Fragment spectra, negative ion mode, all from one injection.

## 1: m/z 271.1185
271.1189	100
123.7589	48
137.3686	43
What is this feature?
The ion is C13H19O6-. This scan alone may not settle the call. Retention time: 17.3 min. CE 30.

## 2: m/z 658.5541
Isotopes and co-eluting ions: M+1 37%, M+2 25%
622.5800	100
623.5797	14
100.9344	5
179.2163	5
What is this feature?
The ion is C39H77ClNO4-. This ion alone may not settle the call. Retention time: 17.3 min. CE 30.

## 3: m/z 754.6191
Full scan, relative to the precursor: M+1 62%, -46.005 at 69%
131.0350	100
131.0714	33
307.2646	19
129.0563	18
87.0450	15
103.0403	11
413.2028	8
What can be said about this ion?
Ion formula probably C44H84NO8-. This ion alone may not settle the call. Retention time: 17.3 min. CE 30.
Fragment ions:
- 87.0450 C4H7O2-
- 103.0403 C4H7O3-
- 129.0563 C6H9O3-
- 131.0350 C5H7O4-
- 131.0714 C6H11O3-
- 307.2646 C20H35O2-

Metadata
Organism or sample type: Caenorhabditis elegans
MS platform: Thermo Orbitrap ID-X Tribrid
Medium: NGM plates with OP50, 51 mM NaCl
Time: day 1 adult
Genotype: wild type
Method: negative mode lipidomics, C18
Material: whole worms (day 1 adults)
This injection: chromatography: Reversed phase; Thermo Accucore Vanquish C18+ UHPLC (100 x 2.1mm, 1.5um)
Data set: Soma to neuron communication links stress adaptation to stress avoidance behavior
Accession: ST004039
